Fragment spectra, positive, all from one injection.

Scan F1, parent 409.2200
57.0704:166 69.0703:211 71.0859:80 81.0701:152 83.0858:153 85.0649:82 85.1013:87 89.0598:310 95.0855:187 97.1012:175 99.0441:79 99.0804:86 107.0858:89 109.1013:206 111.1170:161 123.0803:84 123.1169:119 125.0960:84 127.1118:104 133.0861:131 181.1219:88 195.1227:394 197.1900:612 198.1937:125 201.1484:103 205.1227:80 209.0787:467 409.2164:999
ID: Low-mass fragments fit 123.1169 C9H15+, 111.1170 C8H15+, 109.1013 C8H13+, 107.0858 C8H11+, 97.1012 C7H13+, 95.0855 C7H11+, 89.0598 C4H9O2+, 85.1013 C6H13+, 83.0858 C6H11+, 81.0701 C6H9+, 71.0859 C5H11+, 69.0703 C5H9+, 57.0704 C4H9+. Often a marker: 89.0598 (polyethylene glycol unit); isomers are possible. Candidate ion formulas, none certain: C20H34NaO7+ (96% of fragment height). Retention 3.8 min.

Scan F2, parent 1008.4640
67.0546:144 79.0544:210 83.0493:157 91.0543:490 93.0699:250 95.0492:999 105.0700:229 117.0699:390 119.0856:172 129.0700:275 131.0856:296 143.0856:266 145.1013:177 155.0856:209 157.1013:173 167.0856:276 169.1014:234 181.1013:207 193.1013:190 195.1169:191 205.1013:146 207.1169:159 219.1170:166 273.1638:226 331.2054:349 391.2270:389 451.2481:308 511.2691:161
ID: Low-mass fragments fit 169.1014 C13H13+, 157.1013 C12H13+, 155.0856 C12H11+, 145.1013 C11H13+, 143.0856 C11H11+, 131.0856 C10H11+, 129.0700 C10H9+, 119.0856 C9H11+, 117.0699 C9H9+, 105.0700 C8H9+, 93.0699 C7H9+, 91.0543 C7H7+, 79.0544 C6H7+, 67.0546 C5H7+. Often a marker: 91.0543 (benzyl or tropylium); isomers are possible. Retention 3.7 min.

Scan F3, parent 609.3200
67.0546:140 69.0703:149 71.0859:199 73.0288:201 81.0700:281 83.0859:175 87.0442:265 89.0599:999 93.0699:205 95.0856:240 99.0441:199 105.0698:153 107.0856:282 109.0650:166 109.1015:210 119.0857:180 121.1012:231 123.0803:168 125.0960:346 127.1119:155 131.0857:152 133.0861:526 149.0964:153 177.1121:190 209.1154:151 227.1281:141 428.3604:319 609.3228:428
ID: Tentative composition C30H50NaO11+. Retention 3.8 min.
Fragment ions: 67.0546 = C5H7+ | 69.0703 = C5H9+ | 71.0859 = C5H11+ | 73.0288 = C3H5O2+ | 81.0700 = C6H9+ | 83.0859 = C6H11+ | 87.0442 = C4H7O2+ | 89.0599 = C4H9O2+ | 93.0699 = C7H9+ | 95.0856 = C7H11+ | 99.0441 = C5H7O2+ | 105.0698 = C8H9+ | 107.0856 = C8H11+ | 109.0650 = C7H9O+ | 109.1015 = C8H13+ | 119.0857 = C9H11+ | 121.1012 = C9H13+ | 123.0803 = C8H11O+ | 125.0960 = C8H13O+ | 127.1119 = C8H15O+ | 131.0857 = C10H11+ | 133.0861 = C6H13O3+ | 149.0964 = C10H13O+ | 177.1121 = C8H17O4+ | 209.1154 = C10H18NaO3+ | 227.1281 = C12H19O4+ | 609.3228 = C30H50NaO11+ precursor

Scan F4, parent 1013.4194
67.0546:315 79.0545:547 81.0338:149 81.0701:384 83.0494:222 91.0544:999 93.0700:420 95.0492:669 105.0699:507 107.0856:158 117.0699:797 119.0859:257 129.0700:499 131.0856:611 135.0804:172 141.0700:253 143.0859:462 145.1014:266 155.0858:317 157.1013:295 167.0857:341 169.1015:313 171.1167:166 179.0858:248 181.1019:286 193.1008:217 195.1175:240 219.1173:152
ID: Low-mass fragments fit 171.1167 C13H15+, 169.1015 C13H13+, 157.1013 C12H13+, 155.0858 C12H11+, 145.1014 C11H13+, 143.0859 C11H11+, 141.0700 C11H9+, 131.0856 C10H11+, 129.0700 C10H9+, 119.0859 C9H11+, 117.0699 C9H9+, 107.0856 C8H11+, 105.0699 C8H9+, 93.0700 C7H9+, 91.0544 C7H7+, 81.0701 C6H9+, 79.0545 C6H7+, 67.0546 C5H7+. Often a marker: 91.0544 (benzyl or tropylium); isomers are possible. Retention 3.7 min.

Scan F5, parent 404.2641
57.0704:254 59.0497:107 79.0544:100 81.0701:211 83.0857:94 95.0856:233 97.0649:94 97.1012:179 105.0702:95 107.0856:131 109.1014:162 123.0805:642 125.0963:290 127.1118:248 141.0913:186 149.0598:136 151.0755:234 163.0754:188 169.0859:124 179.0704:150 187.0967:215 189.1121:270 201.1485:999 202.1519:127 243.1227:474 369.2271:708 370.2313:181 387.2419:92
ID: C20H38NO7+; most likely C20H34O7 as [M+NH4]+. No structure assigned. Retention 3.8 min.
Fragment ions: 57.0704 = C4H9+ | 59.0497 = C3H7O+ | 79.0544 = C6H7+ | 81.0701 = C6H9+ | 83.0857 = C6H11+ | 95.0856 = C7H11+ | 97.0649 = C6H9O+ | 97.1012 = C7H13+ | 105.0702 = C8H9+ | 107.0856 = C8H11+ | 109.1014 = C8H13+ | 123.0805 = C8H11O+ | 125.0963 = C8H13O+ | 127.1118 = C8H15O+ | 141.0913 = C8H13O2+ | 149.0598 = C9H9O2+ | 151.0755 = C9H11O2+ | 163.0754 = C10H11O2+ | 169.0859 = C9H13O3+ | 179.0704 = C10H11O3+ | 187.0967 = C9H15O4+ | 189.1121 = C9H17O4+ | 201.1485 = C11H21O3+ | 243.1227 = C12H19O5+ loss of C8H19NO2 | 369.2271 = C20H33O6+ loss of H2O + NH3

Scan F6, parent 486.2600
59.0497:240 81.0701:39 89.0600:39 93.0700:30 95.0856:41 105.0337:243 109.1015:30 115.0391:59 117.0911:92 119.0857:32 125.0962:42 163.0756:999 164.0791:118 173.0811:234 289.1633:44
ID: Low-mass fragments fit 115.0391 C5H7O3+, 59.0497 C3H7O+. Candidate ion formulas, none certain: C26H36N3O6+ (100% of fragment height). Retention 3.8 min.

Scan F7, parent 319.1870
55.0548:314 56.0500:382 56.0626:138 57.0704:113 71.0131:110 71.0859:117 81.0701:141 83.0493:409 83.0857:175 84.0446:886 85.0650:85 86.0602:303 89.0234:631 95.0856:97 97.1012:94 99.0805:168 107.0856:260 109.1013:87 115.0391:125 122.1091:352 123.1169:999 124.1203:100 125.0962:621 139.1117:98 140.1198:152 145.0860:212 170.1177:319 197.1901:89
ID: C14H27N2O6+; most likely C14H23NO6 as [M+NH4]+. No structure assigned. Another ion of the same compound would help confirm this. Retention 3.7 min.
Fragment ions: 55.0548 = C4H7+ | 56.0500 = C3H6N+ | 57.0704 = C4H9+ | 71.0131 = C3H3O2+ | 71.0859 = C5H11+ | 81.0701 = C6H9+ | 83.0493 = C5H7O+ | 83.0857 = C6H11+ | 84.0446 = C4H6NO+ | 85.0650 = C5H9O+ | 86.0602 = C4H8NO+ | 89.0234 = C3H5O3+ | 95.0856 = C7H11+ | 97.1012 = C7H13+ | 99.0805 = C6H11O+ | 107.0856 = C8H11+ | 109.1013 = C8H13+ | 115.0391 = C5H7O3+ | 123.1169 = C9H15+ loss of C5H12N2O6 | 125.0962 = C8H13O+ loss of C6H14N2O5 | 139.1117 = C9H15O+ loss of C5H12N2O5 | 145.0860 = C7H13O3+ loss of C7H14N2O3 | 170.1177 = C9H16NO2+ loss of C5H11NO4 | 197.1901 = C13H25O+ loss of CH2N2O5

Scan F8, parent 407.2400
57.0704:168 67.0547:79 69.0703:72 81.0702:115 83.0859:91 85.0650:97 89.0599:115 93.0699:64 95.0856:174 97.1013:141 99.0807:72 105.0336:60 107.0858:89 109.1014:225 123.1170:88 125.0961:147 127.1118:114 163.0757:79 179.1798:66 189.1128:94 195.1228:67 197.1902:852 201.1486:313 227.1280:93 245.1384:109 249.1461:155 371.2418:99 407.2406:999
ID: Tentative composition C21H36NaO6+. Another ion of the same compound would help confirm this. Retention 3.8 min.
Fragment ions: 57.0704 = C4H9+ | 67.0547 = C5H7+ | 69.0703 = C5H9+ | 81.0702 = C6H9+ | 83.0859 = C6H11+ | 85.0650 = C5H9O+ | 93.0699 = C7H9+ | 95.0856 = C7H11+ | 97.1013 = C7H13+ | 99.0807 = C6H11O+ | 105.0336 = C7H5O+ | 107.0858 = C8H11+ | 109.1014 = C8H13+ | 123.1170 = C9H15+ | 125.0961 = C8H13O+ | 127.1118 = C8H15O+ | 163.0757 = C10H11O2+ | 179.1798 = C13H23+ | 189.1128 = C9H17O4+ | 195.1228 = C8H19O5+ | 197.1902 = C13H25O+ | 201.1486 = C11H21O3+ | 227.1280 = C12H19O4+ loss of C9H17NaO2 | 245.1384 = C12H21O5+ loss of C9H15NaO | 249.1461 = C13H22NaO3+ loss of C8H14O3 | 407.2406 = C21H36NaO6+ precursor

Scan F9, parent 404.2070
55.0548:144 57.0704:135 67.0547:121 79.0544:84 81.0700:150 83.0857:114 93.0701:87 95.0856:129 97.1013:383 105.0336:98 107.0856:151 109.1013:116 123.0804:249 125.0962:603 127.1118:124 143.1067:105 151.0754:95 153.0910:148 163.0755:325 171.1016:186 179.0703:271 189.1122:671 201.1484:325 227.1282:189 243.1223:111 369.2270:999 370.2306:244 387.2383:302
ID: C22H30NO6+; most likely C22H26O6 as [M+NH4]+. No structure assigned. A better scan would help confirm this. Retention 3.7 min.
Fragment ions: 55.0548 = C4H7+ | 57.0704 = C4H9+ | 67.0547 = C5H7+ | 79.0544 = C6H7+ | 81.0700 = C6H9+ | 83.0857 = C6H11+ | 93.0701 = C7H9+ | 95.0856 = C7H11+ | 97.1013 = C7H13+ | 105.0336 = C7H5O+ | 107.0856 = C8H11+ | 109.1013 = C8H13+ | 123.0804 = C8H11O+ | 125.0962 = C8H13O+ | 127.1118 = C8H15O+ | 143.1067 = C8H15O2+ | 151.0754 = C9H11O2+ | 153.0910 = C9H13O2+ | 163.0755 = C10H11O2+ | 171.1016 = C9H15O3+ | 179.0703 = C10H11O3+ | 189.1122 = C9H17O4+ | 201.1484 = C11H21O3+ | 227.1282 = C12H19O4+ loss of C10H11NO2 | 243.1223 = C12H19O5+ loss of C10H11NO

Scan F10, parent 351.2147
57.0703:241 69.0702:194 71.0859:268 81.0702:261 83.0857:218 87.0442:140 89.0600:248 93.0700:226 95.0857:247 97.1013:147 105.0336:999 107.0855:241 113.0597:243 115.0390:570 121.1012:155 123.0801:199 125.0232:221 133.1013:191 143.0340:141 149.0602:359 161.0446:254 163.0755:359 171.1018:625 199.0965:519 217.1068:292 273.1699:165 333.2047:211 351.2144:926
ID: C20H31O5+; most likely C20H30O5 as [M+H]+. No structure assigned. Retention 3.8 min.
Fragment ions: 57.0703 = C4H9+ | 69.0702 = C5H9+ | 71.0859 = C5H11+ | 81.0702 = C6H9+ | 83.0857 = C6H11+ | 87.0442 = C4H7O2+ | 93.0700 = C7H9+ | 95.0857 = C7H11+ | 97.1013 = C7H13+ | 105.0336 = C7H5O+ | 107.0855 = C8H11+ | 113.0597 = C6H9O2+ | 115.0390 = C5H7O3+ | 121.1012 = C9H13+ | 123.0801 = C8H11O+ | 125.0232 = C6H5O3+ | 133.1013 = C10H13+ | 143.0340 = C6H7O4+ | 149.0602 = C9H9O2+ | 161.0446 = C6H9O5+ loss of C14H22 | 163.0755 = C10H11O2+ loss of C10H20O3 | 171.1018 = C9H15O3+ loss of C11H16O2 | 199.0965 = C10H15O4+ loss of C10H16O | 217.1068 = C10H17O5+ loss of C10H14 | 273.1699 = C14H25O5+ loss of C6H6 | 333.2047 = C20H29O4+ loss of H2O | 351.2144 = C20H31O5+ precursor

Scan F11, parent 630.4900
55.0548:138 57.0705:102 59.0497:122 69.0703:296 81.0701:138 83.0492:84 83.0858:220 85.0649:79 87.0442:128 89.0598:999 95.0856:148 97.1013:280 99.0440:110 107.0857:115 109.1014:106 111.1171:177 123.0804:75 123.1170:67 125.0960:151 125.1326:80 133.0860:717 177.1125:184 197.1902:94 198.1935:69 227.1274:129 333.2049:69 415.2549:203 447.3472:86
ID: Low-mass fragments fit 125.1326 C9H17+, 123.1170 C9H15+, 111.1171 C8H15+, 109.1014 C8H13+, 107.0857 C8H11+, 97.1013 C7H13+, 95.0856 C7H11+, 89.0598 C4H9O2+, 87.0442 C4H7O2+, 83.0858 C6H11+, 81.0701 C6H9+, 69.0703 C5H9+, 59.0497 C3H7O+, 57.0705 C4H9+, 55.0548 C4H7+. Often a marker: 89.0598 (polyethylene glycol unit); isomers are possible. Candidate ion formulas, none certain: C35H68NO8+ (100% of fragment height). Retention 3.8 min.

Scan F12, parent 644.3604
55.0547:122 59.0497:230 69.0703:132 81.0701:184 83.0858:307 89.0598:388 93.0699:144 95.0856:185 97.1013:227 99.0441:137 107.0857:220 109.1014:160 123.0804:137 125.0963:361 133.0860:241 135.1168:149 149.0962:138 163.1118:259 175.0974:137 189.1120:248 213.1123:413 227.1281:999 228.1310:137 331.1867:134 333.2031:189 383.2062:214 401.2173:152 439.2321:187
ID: Low-mass fragments fit 135.1168 C10H15+, 109.1014 C8H13+, 107.0857 C8H11+, 97.1013 C7H13+, 95.0856 C7H11+, 93.0699 C7H9+, 89.0598 C4H9O2+, 83.0858 C6H11+, 81.0701 C6H9+, 69.0703 C5H9+, 59.0497 C3H7O+, 55.0547 C4H7+. Often a marker: 89.0598 (polyethylene glycol unit); isomers are possible. Retention 3.8 min.

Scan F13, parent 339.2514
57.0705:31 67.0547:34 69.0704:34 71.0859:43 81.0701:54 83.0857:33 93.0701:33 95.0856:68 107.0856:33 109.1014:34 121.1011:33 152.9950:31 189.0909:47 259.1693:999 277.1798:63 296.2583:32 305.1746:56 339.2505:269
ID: C20H35O4+; most likely C20H34O4 as [M+H]+. No structure assigned. A better scan would help confirm this. Retention 3.8 min.
Fragment ions: 71.0859 = C5H11+ | 81.0701 = C6H9+ | 95.0856 = C7H11+ | 259.1693 = C17H23O2+ loss of C3H12O2 | 277.1798 = C17H25O3+ loss of C3H10O | 339.2505 = C20H35O4+ precursor

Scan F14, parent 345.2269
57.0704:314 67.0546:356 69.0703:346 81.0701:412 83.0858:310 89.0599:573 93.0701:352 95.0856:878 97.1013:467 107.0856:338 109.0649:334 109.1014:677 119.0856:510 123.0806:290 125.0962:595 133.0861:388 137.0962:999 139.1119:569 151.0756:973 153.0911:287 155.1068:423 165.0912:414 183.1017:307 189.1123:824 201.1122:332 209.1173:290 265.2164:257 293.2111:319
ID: Tentative composition C18H33O6+. Retention 3.8 min.
Fragment ions: 57.0704 = C4H9+ | 67.0546 = C5H7+ | 69.0703 = C5H9+ | 81.0701 = C6H9+ | 83.0858 = C6H11+ | 89.0599 = C4H9O2+ | 93.0701 = C7H9+ | 95.0856 = C7H11+ | 97.1013 = C7H13+ | 107.0856 = C8H11+ | 109.0649 = C7H9O+ | 109.1014 = C8H13+ | 119.0856 = C9H11+ | 123.0806 = C8H11O+ | 125.0962 = C8H13O+ | 133.0861 = C6H13O3+ | 137.0962 = C9H13O+ | 139.1119 = C9H15O+ | 151.0756 = C9H11O2+ loss of C9H22O4 | 153.0911 = C9H13O2+ loss of C9H20O4 | 155.1068 = C9H15O2+ loss of C9H18O4 | 165.0912 = C10H13O2+ loss of C8H20O4 | 183.1017 = C10H15O3+ loss of C8H18O3 | 189.1123 = C9H17O4+ loss of C9H16O2 | 201.1122 = C10H17O4+ loss of C8H16O2 | 265.2164 = C17H29O2+ loss of CH4O4

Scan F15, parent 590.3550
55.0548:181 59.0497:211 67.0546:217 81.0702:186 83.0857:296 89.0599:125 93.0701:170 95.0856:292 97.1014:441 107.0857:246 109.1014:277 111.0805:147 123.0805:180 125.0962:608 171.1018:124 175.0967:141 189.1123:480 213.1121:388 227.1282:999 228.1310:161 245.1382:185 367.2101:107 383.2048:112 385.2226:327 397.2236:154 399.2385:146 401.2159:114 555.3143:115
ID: Low-mass fragments fit 109.1014 C8H13+, 107.0857 C8H11+, 97.1014 C7H13+, 95.0856 C7H11+, 93.0701 C7H9+, 89.0599 C4H9O2+, 83.0857 C6H11+, 81.0702 C6H9+, 67.0546 C5H7+, 59.0497 C3H7O+, 55.0548 C4H7+. Candidate ion formulas, none certain: C29H52NO11+ (96% of fragment height). Retention 3.8 min.

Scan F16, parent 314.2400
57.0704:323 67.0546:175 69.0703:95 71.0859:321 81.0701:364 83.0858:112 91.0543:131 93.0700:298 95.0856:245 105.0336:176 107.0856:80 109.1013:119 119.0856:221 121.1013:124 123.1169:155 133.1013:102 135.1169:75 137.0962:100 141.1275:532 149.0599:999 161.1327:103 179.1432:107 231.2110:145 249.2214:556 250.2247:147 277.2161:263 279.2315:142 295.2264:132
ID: Tentative composition C18H33O4+. The selected precursor is its M+1 isotope peak. Retention 3.8 min.

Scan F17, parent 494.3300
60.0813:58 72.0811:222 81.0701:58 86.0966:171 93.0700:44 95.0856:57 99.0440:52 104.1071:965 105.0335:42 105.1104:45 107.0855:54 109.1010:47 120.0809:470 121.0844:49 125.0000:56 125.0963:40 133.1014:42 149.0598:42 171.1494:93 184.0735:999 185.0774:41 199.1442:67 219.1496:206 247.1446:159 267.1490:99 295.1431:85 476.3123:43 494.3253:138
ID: Low-mass fragments fit 120.0809 C8H10N+, 107.0855 C8H11+, 104.1071 C5H14NO+, 95.0856 C7H11+, 86.0966 C5H12N+, 81.0701 C6H9+, 72.0811 C4H10N+, 60.0813 C3H10N+. Often a marker: 120.0809 (phenylalanine immonium), 104.1071 (choline); isomers are possible. Retention 3.8 min.

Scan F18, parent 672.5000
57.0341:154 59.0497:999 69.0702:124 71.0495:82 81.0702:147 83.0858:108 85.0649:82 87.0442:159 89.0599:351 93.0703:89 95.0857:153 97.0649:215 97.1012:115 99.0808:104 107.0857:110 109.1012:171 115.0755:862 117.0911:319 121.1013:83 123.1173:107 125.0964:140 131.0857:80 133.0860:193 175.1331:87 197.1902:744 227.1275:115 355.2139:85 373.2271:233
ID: Low-mass fragments fit 131.0857 C10H11+, 123.1173 C9H15+, 121.1013 C9H13+, 109.1012 C8H13+, 107.0857 C8H11+, 99.0808 C6H11O+, 97.1012 C7H13+, 95.0857 C7H11+, 93.0703 C7H9+, 89.0599 C4H9O2+, 87.0442 C4H7O2+, 83.0858 C6H11+, 81.0702 C6H9+, 69.0702 C5H9+, 59.0497 C3H7O+, 57.0341 C3H5O+. Often a marker: 89.0599 (polyethylene glycol unit); isomers are possible. Retention 3.8 min.

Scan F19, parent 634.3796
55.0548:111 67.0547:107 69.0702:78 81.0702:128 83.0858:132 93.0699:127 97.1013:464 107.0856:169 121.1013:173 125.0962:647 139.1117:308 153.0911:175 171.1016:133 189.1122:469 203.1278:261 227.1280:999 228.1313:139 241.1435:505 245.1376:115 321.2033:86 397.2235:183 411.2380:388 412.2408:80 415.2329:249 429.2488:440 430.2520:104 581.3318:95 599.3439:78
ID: Tentative composition C31H56NO12+. Retention 3.8 min.
Fragment ions: 55.0548 = C4H7+ | 67.0547 = C5H7+ | 69.0702 = C5H9+ | 81.0702 = C6H9+ | 83.0858 = C6H11+ | 93.0699 = C7H9+ | 97.1013 = C7H13+ | 107.0856 = C8H11+ | 121.1013 = C9H13+ | 125.0962 = C8H13O+ | 139.1117 = C9H15O+ | 153.0911 = C9H13O2+ | 171.1016 = C9H15O3+ | 189.1122 = C9H17O4+ | 203.1278 = C10H19O4+ | 227.1280 = C12H19O4+ | 241.1435 = C13H21O4+ | 245.1376 = C12H21O5+ | 397.2235 = C21H33O7+ | 411.2380 = C22H35O7+ | 415.2329 = C21H35O8+ | 429.2488 = C22H37O8+ | 581.3318 = C31H49O10+ loss of 2 H2O + NH3 | 599.3439 = C31H51O11+ loss of H2O + NH3

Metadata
Organism or sample type: Homo sapiens
Instrument: Q Exactive
Sample metadata: extract: ethanol-water (9:1); method: C18 reverse phase, positive ESI, Q Exactive; time: day 4
Accession: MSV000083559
